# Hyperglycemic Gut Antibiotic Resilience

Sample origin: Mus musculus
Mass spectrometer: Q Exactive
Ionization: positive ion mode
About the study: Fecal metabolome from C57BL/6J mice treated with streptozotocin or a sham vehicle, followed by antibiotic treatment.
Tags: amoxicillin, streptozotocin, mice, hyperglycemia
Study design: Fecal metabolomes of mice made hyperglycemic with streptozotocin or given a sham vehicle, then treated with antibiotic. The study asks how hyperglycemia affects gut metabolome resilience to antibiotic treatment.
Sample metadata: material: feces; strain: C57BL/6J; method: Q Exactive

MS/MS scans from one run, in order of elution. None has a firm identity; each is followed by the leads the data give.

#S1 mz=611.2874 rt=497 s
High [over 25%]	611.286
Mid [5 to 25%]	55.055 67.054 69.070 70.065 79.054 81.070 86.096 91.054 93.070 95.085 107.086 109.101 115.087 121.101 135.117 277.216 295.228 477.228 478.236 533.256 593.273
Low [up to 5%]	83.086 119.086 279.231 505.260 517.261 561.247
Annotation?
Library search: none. Ranked ion formulas (unconfirmed): C35H39N4O6+ (score 0.30, explains 95%). Fragments with one fitting formula: 135.117 C10H15+, 121.101 C9H13+, 119.086 C9H11+, 115.087 C5H11N2O+, 109.101 C8H13+, 107.086 C8H11+, 95.085 C7H11+, 93.070 C7H9+, 91.054 C7H7+, 86.096 C5H12N+, 83.086 C6H11+, 81.070 C6H9+, 79.054 C6H7+, 70.065 C4H8N+, 69.070 C5H9+, 67.054 C5H7+, 55.055 C4H7+. Possible markers: 91.054 (benzyl or tropylium), 86.096 (leucine or isoleucine immonium), 70.065 (proline immonium).

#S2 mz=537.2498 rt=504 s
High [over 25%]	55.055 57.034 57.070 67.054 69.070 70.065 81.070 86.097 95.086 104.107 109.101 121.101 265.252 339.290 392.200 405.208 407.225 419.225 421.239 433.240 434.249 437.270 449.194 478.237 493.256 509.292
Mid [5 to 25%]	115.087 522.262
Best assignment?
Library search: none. No formula scored well. Losses from the precursor: C5H8O4 to 405.208. Fragments with one fitting formula: 121.101 C9H13+, 115.087 C5H11N2O+, 109.101 C8H13+, 104.107 C5H14NO+, 95.086 C7H11+, 86.097 C5H12N+, 81.070 C6H9+, 70.065 C4H8N+, 69.070 C5H9+, 67.054 C5H7+, 57.070 C4H9+, 57.034 C3H5O+, 55.055 C4H7+. Possible markers: 104.107 (choline), 86.097 (leucine or isoleucine immonium), 70.065 (proline immonium).

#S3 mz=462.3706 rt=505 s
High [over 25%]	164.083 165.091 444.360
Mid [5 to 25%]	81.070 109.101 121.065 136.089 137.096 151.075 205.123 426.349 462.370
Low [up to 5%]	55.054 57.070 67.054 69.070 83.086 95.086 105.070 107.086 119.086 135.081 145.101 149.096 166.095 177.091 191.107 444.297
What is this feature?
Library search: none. Ranked ion formulas (unconfirmed): C27H48N3O3+ (score 0.68, explains 97%); C25H53NO4P+ (score 0.29, explains 97%). The first would be C27H47N3O3 as [M+H]+. Assuming C27H48N3O3+: fragments: 444.360 C27H46N3O2+, 426.349 C27H44N3O+, 205.123 C13H17O2+, 165.091 C10H13O2+, 151.075 C9H11O2+, 137.096 C9H13O+, 121.065 C8H9O+, 109.101 C8H13+, 95.086 C7H11+, 81.070 C6H9+, 67.054 C5H7+. Losses from the precursor: H2O to 444.360, 2 H2O to 426.349.

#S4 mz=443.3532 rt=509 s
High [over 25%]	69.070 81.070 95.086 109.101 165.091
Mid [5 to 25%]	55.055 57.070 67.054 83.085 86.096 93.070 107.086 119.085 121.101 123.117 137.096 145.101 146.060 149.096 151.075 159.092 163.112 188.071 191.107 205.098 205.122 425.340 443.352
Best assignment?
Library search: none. No formula scored well. Fragments with one fitting formula: 159.092 C10H11N2+, 149.096 C10H13O+, 145.101 C11H13+, 137.096 C9H13O+, 123.117 C9H15+, 121.101 C9H13+, 119.085 C9H11+, 109.101 C8H13+, 107.086 C8H11+, 95.086 C7H11+, 93.070 C7H9+, 86.096 C5H12N+, 83.085 C6H11+, 81.070 C6H9+, 69.070 C5H9+, 67.054 C5H7+, 57.070 C4H9+, 55.055 C4H7+. Possible markers: 86.096 (leucine or isoleucine immonium).

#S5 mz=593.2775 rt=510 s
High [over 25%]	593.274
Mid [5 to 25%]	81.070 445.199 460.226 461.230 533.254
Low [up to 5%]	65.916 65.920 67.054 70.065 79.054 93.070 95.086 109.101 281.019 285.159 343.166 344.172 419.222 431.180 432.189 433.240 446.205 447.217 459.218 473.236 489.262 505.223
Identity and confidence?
Best ion formula, uncertain: C35H37N4O5+. Estimated probability 0.79.
Peak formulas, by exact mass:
- m/z 67.054 C5H7+
- m/z 70.065 C4H8N+
- m/z 79.054 C6H7+
- m/z 81.070 C6H9+
- m/z 93.070 C7H9+
- m/z 95.086 C7H11+
- m/z 109.101 C8H13+
- m/z 285.159 C17H21N2O2+
- m/z 343.166 C19H23N2O4+
- m/z 344.172 C19H24N2O4+•
- m/z 445.199 C26H27N3O4+•
- m/z 461.230 C27H31N3O4+•
- m/z 505.223 C31H29N4O3+ (loss of C4H8O2)
- m/z 533.254 C33H33N4O3+ (loss of C2H4O2)
- m/z 593.274 C35H37N4O5+ (precursor)

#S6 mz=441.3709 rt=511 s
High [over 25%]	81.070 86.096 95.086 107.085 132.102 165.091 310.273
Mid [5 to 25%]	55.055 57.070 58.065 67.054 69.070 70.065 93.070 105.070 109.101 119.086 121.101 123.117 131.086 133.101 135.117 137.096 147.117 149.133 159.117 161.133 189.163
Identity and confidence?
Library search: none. Ranked ion formulas (unconfirmed): C25H49N2O4+ (score 0.24, explains 100%). Fragments with one fitting formula: 159.117 C12H15+, 149.133 C11H17+, 147.117 C11H15+, 135.117 C10H15+, 133.101 C10H13+, 132.102 C6H14NO2+, 131.086 C10H11+, 123.117 C9H15+, 121.101 C9H13+, 119.086 C9H11+, 109.101 C8H13+, 107.085 C8H11+, 105.070 C8H9+, 95.086 C7H11+, 93.070 C7H9+, 86.096 C5H12N+, 81.070 C6H9+, 70.065 C4H8N+, 69.070 C5H9+, 67.054 C5H7+, 58.065 C3H8N+, 57.070 C4H9+, 55.055 C4H7+. Possible markers: 86.096 (leucine or isoleucine immonium).

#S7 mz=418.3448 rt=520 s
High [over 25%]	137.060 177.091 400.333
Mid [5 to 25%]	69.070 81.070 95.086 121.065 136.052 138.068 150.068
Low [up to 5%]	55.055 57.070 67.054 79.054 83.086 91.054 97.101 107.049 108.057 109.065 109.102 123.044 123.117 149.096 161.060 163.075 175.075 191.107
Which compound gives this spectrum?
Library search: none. Ranked ion formulas (unconfirmed): C25H44N3O2+ (score 0.62, explains 100%); C24H49ClNO2+ (score 0.19, explains 100%). The first would be C25H43N3O2 as [M+H]+. Assuming C25H44N3O2+: assigned ions: 400.333 C25H42N3O+, 177.091 C11H13O2+, 137.060 C8H9O2+, 121.065 C8H9O+, 109.102 C8H13+, 95.086 C7H11+, 83.086 C6H11+, 81.070 C6H9+, 69.070 C5H9+. Losses from the precursor: H2O to 400.333.

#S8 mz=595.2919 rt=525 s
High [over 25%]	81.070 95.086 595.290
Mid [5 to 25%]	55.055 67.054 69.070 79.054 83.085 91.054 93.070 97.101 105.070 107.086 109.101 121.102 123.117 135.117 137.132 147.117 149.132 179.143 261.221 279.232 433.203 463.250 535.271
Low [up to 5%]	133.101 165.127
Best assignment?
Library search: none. No formula scored well. Losses from the precursor: C2H4O2 to 535.271, C5H8O4 to 463.250. Fragments with one fitting formula: 165.127 C11H17O+, 149.132 C11H17+, 147.117 C11H15+, 137.132 C10H17+, 135.117 C10H15+, 133.101 C10H13+, 123.117 C9H15+, 121.102 C9H13+, 109.101 C8H13+, 107.086 C8H11+, 105.070 C8H9+, 97.101 C7H13+, 95.086 C7H11+, 93.070 C7H9+, 91.054 C7H7+, 83.085 C6H11+, 81.070 C6H9+, 79.054 C6H7+, 69.070 C5H9+, 67.054 C5H7+, 55.055 C4H7+. Possible markers: 91.054 (benzyl or tropylium).

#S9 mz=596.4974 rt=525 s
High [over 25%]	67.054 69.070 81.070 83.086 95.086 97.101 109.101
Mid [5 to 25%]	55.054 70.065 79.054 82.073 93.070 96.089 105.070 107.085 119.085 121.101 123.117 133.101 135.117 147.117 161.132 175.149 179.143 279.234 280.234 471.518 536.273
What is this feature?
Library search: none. No formula scored well. Fragments with one fitting formula: 161.132 C12H17+, 147.117 C11H15+, 135.117 C10H15+, 133.101 C10H13+, 123.117 C9H15+, 121.101 C9H13+, 119.085 C9H11+, 109.101 C8H13+, 107.085 C8H11+, 105.070 C8H9+, 97.101 C7H13+, 95.086 C7H11+, 93.070 C7H9+, 83.086 C6H11+, 81.070 C6H9+, 79.054 C6H7+, 70.065 C4H8N+, 69.070 C5H9+, 67.054 C5H7+, 55.054 C4H7+.

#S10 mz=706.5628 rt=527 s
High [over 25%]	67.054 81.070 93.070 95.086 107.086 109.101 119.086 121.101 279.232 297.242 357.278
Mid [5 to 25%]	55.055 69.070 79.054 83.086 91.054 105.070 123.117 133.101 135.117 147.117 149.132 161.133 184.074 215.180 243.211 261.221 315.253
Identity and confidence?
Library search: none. Ranked ion formulas (unconfirmed): C42H76NO7+ (score 0.87, explains 100%). The first would be C42H75NO7 as [M+H]+. Assuming C42H76NO7+: peaks explained: 357.278 C24H37O2+, 315.253 C18H35O4+, 297.242 C18H33O3+, 279.232 C18H31O2+, 261.221 C18H29O+, 243.211 C18H27+, 215.180 C16H23+, 161.133 C12H17+, 149.132 C11H17+, 147.117 C11H15+, 135.117 C10H15+, 133.101 C10H13+, 123.117 C9H15+, 121.101 C9H13+, 119.086 C9H11+, 109.101 C8H13+, 107.086 C8H11+, 105.070 C8H9+, 95.086 C7H11+, 93.070 C7H9+, 91.054 C7H7+, 83.086 C6H11+, 81.070 C6H9+, 79.054 C6H7+, 69.070 C5H9+, 67.054 C5H7+, 55.055 C4H7+.

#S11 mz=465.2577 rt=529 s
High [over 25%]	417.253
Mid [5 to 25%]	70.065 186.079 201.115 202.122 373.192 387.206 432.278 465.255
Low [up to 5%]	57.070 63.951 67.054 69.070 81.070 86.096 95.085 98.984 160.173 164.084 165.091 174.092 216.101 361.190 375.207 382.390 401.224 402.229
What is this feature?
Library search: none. Ranked ion formulas (unconfirmed): C28H37N2O2S+ (score 0.62, explains 94%). The first would be C28H36N2O2S as [M+H]+. Assuming C28H37N2O2S+: fragment formulas: 417.253 C27H33N2O2+, 387.206 C25H27N2O2+, 373.192 C24H25N2O2+, 202.122 C13H16NO+, 165.091 C10H13O2+, 70.065 C4H8N+. Losses from the precursor: CH4S to 417.253.

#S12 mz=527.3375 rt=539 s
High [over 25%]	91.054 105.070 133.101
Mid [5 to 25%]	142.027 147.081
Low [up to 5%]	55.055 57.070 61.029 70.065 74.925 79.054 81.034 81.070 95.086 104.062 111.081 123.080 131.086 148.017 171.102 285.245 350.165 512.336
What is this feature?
Likely formula C32H46O6 ([M+H]+, ion C32H47O6+). Estimated probability 0.76.
Peak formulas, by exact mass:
- m/z 91.054 C7H7+
- m/z 105.070 C8H9+
- m/z 133.101 C10H13+
- m/z 142.027 C6H6O4+•
- m/z 147.081 C10H11O+

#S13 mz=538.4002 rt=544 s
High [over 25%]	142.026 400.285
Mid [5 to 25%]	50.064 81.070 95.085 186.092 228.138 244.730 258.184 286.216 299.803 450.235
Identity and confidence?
Best ion formula, uncertain: C31H57NO4P+. A better scan would help confirm this. Estimated probability 0.77.
Peak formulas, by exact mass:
- m/z 81.070 C6H9+
- m/z 95.085 C7H11+
- m/z 142.026 C2H9NO4P+
- m/z 186.092 C12H12NO+
- m/z 228.138 C15H18NO+
- m/z 258.184 C17H24NO+
- m/z 286.216 C19H28NO+
Possible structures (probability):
- 7% CCC(CCC(C)C1CCC2C3CC=C4CC(OP(=O)(O)OCCN)CCC4(C)C3CCC12C)C(C)C as [M+H]+
- 3% C=COP(=O)(OCC)OC1CCC2(C)C(=CCC3C2CCC2(C)C(C(C)CCCC(C)C)CCC32)C1 as [M+NH4]+
- 90% none of these

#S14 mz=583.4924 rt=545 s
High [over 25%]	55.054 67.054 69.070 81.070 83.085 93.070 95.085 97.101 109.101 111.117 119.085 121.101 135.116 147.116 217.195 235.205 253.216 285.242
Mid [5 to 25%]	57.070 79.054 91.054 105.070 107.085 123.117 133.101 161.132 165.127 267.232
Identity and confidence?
Best ion formula, uncertain: C35H67O6+. This ion alone may not settle the call. Estimated probability 0.62.
Peak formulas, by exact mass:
- m/z 55.054 C4H7+
- m/z 57.070 C4H9+
- m/z 67.054 C5H7+
- m/z 69.070 C5H9+
- m/z 79.054 C6H7+
- m/z 81.070 C6H9+
- m/z 83.085 C6H11+
- m/z 91.054 C7H7+
- m/z 93.070 C7H9+
- m/z 95.085 C7H11+
- m/z 97.101 C7H13+
- m/z 105.070 C8H9+
- m/z 107.085 C8H11+
- m/z 109.101 C8H13+
- m/z 111.117 C8H15+
- m/z 119.085 C9H11+
- m/z 121.101 C9H13+
- m/z 123.117 C9H15+
- m/z 133.101 C10H13+
- m/z 135.116 C10H15+
- m/z 147.116 C11H15+
- m/z 161.132 C12H17+
- m/z 165.127 C11H17O+
- m/z 217.195 C16H25+
- m/z 235.205 C16H27O+
- m/z 253.216 C16H29O2+
- m/z 267.232 C17H31O2+
- m/z 285.242 C17H33O3+

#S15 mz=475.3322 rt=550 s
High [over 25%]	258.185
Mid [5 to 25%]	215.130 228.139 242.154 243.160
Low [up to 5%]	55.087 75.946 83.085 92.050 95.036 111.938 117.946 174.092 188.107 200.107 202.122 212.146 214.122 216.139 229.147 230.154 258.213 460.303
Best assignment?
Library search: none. Ranked ion formulas (unconfirmed): C31H43N2O2+ (score 0.54, explains 79%). The first would be C31H42N2O2 as [M+H]+. Assuming C31H43N2O2+: assigned ions: 258.185 C17H24NO+, 242.154 C16H20NO+, 228.139 C15H18NO+, 214.122 C14H16NO+, 188.107 C12H14NO+.

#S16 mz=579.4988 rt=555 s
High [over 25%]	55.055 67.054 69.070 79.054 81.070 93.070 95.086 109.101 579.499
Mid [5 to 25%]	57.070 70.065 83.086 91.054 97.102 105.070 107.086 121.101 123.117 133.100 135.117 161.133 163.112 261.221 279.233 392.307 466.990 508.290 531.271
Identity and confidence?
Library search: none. No formula scored well. Fragments with one fitting formula: 163.112 C11H15O+, 161.133 C12H17+, 135.117 C10H15+, 123.117 C9H15+, 121.101 C9H13+, 109.101 C8H13+, 107.086 C8H11+, 105.070 C8H9+, 97.102 C7H13+, 95.086 C7H11+, 93.070 C7H9+, 91.054 C7H7+, 83.086 C6H11+, 81.070 C6H9+, 79.054 C6H7+, 70.065 C4H8N+, 69.070 C5H9+, 67.054 C5H7+, 57.070 C4H9+, 55.055 C4H7+. Possible markers: 70.065 (proline immonium).

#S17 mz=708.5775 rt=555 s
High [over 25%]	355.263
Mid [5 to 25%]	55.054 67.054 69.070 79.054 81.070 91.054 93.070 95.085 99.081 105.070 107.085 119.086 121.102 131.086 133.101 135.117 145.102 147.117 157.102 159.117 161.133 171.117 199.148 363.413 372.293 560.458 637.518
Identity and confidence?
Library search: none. Ranked ion formulas (unconfirmed): C42H78NO7+ (score 0.87, explains 100%). The first would be C42H77NO7 as [M+H]+. Assuming C42H78NO7+: fragments: 637.518 C42H69O4+, 355.263 C24H35O2+, 199.148 C15H19+, 171.117 C13H15+, 161.133 C12H17+, 159.117 C12H15+, 157.102 C12H13+, 147.117 C11H15+, 145.102 C11H13+, 135.117 C10H15+, 133.101 C10H13+, 131.086 C10H11+, 121.102 C9H13+, 119.086 C9H11+, 107.085 C8H11+, 105.070 C8H9+, 99.081 C6H11O+, 95.085 C7H11+, 93.070 C7H9+, 91.054 C7H7+, 81.070 C6H9+, 79.054 C6H7+, 69.070 C5H9+, 67.054 C5H7+, 55.054 C4H7+.

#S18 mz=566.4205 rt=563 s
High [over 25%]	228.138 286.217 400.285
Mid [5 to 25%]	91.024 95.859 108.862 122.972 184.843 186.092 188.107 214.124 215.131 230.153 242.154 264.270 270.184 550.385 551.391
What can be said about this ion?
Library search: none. Ranked ion formulas (unconfirmed): C36H56NO4+ (score 0.47, explains 66%).

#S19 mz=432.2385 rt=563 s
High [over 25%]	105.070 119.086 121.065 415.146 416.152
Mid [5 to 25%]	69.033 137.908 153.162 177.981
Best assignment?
Best ion formula, uncertain: C24H34NO6+. Estimated probability 0.71.
Peak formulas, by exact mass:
- m/z 69.033 C4H5O+
- m/z 105.070 C8H9+
- m/z 119.086 C9H11+
- m/z 121.065 C8H9O+

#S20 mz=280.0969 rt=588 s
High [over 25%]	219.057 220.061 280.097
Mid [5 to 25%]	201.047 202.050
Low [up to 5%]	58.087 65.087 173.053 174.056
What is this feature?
Reads as calcium adduct ion (CaC11H18N3O3+). Estimated probability 0.67.

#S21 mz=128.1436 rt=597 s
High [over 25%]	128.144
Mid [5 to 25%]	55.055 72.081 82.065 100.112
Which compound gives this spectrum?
Composition C8H18N+; not identified further. Estimated probability 0.99.
Peak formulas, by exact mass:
- m/z 55.055 C4H7+ (loss of C4H11N)
- m/z 72.081 C4H10N+ (loss of C4H8)
- m/z 100.112 C6H14N+ (loss of C2H4)
- m/z 128.144 C8H18N+ (precursor)
